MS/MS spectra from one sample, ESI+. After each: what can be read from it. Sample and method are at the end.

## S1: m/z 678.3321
676.085	13
675.092	17
475.264	31
474.261	100
313.174	19
285.182	18	C14H25N2O4+
242.139	45
142.086	43	C7H12NO2+
134.097	20	C9H12N+
114.091	18	C6H12NO+
ID: Ion C36H48N5O6S+, likely [M+H]+ of C36H47N5O6S; structure open. Retention 267 s.

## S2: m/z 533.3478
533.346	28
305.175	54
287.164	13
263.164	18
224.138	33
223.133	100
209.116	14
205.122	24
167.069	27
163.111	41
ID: Unknown. Retention 269 s.

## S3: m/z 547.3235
547.323	100	C27H43N6O6+ precursor
448.215	11
318.181	10	C17H24N3O3+
317.171	54
315.195	16	C20H27O3+
313.176	13
280.208	13
223.134	16	C16H17N+•
183.112	11	C9H15N2O2+
155.119	23
ID: Ion C27H43N6O6+, likely [M+H]+ of C27H42N6O6; structure open. A better scan would help confirm this. Retention 274 s.
Structure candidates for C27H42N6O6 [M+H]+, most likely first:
- Westiellamide, CC(C)C1NC(=O)C2N=C(OC2C)C(C(C)C)NC(=O)C2N=C(OC2C)C(C(C)C)NC(=O)C2N=C1OC2C, p=26%
- not listed, p=74%

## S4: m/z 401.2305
401.231	94	C22H34NaO5+ precursor
399.247	9
252.165	16
251.163	100
173.099	12
159.084	12
151.074	12
143.087	9
119.087	9
109.101	23	C8H13+
ID: Tentative composition C22H34NaO5+. Retention 283 s.

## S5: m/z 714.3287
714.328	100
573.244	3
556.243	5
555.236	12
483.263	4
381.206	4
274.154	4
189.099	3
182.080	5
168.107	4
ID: Ion C37H49N5NaO6S+, likely [M+Na]+ of C37H49N5O6S; structure open. A better scan would help confirm this. Retention 285 s.

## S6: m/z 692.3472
692.349	19	C37H50N5O6S+ precursor
489.278	26
488.276	71
328.194	22
327.191	93	C16H27N2O5+
242.138	70
216.104	9
168.103	11
142.086	100	C7H12NO2+
114.092	22	C6H12NO+
ID: Tentative composition C37H50N5O6S+. This ion alone may not settle the call. Retention 285 s.

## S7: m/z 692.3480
692.348	14	C37H50N5O6S+ precursor
689.094	14
489.278	19
488.276	61
328.193	18
327.192	100
243.144	16
242.139	74
142.087	76	C7H12NO2+
114.092	41	C6H12NO+
ID: Tentative composition C37H50N5O6S+. This ion alone may not settle the call. Retention 286 s.

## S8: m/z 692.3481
690.098	35
689.095	57
653.117	19
489.279	30
488.276	81
412.076	27
327.191	100	C16H27N2O5+
264.031	43
242.139	61
142.086	73	C7H12NO2+
ID: Tentative composition C37H50N5O6S+. This ion alone may not settle the call. Retention 288 s.

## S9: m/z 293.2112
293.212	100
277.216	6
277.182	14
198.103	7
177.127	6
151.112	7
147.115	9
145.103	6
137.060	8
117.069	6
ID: Composition C18H29O3+; not identified further. A better scan would help confirm this. Retention 288 s.

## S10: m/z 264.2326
264.234	100	C17H30NO+ precursor
206.198	10
205.194	42	C15H25+
149.132	8	C11H17+
143.085	10	C11H11+
137.135	10
135.117	8	C10H15+
123.117	9	C9H15+
121.101	6	C9H13+
109.102	9	C8H13+
ID: Tentative composition C17H30NO+. Retention 290 s.

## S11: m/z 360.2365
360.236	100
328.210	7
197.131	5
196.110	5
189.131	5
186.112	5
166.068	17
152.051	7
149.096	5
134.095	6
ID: Tentative composition C22H34NOS+. A better scan would help confirm this. Retention 293 s.

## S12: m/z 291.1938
291.194	100	C18H27O3+ precursor
289.138	6
273.185	6	C18H25O2+
227.179	5	C17H23+
221.153	4	C14H21O2+
205.123	4	C13H17O2+
195.119	4
157.100	5	C12H13+
141.065	4
133.103	6
ID: Tentative composition C18H27O3+. A better scan would help confirm this. Retention 295 s.

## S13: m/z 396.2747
347.222	9	C21H31O4+
296.295	6	C19H38NO+
179.143	14	C12H19O+
169.087	5	C9H13O3+
161.132	11	C12H17+
152.078	11
151.075	100	C9H11O2+
133.064	22	C9H9O+
123.082	8
105.070	12	C8H9+
ID: Ion C22H38NO5+, likely [M+NH4]+ of C22H34O5; structure open. Retention 296 s.

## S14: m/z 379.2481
179.143	9	C12H19O+
169.086	5	C9H13O3+
161.132	7	C12H17+
152.079	9
151.076	100	C9H11O2+
134.068	4
133.065	31	C9H9O+
123.080	11	C8H11O+
105.070	12	C8H9+
95.086	6	C7H11+
ID: Ion C22H35O5+, likely [M+H]+ of C22H34O5; structure open. Retention 297 s.

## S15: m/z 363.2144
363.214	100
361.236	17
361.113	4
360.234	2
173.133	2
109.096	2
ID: Composition C19H32NaO5+; not identified further. This ion alone may not settle the call. Retention 299 s.

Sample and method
Source: Cyanobacteria
Mass spectrometer: maXis
Study: Cyanobacteria Plate 32 33 34
Repository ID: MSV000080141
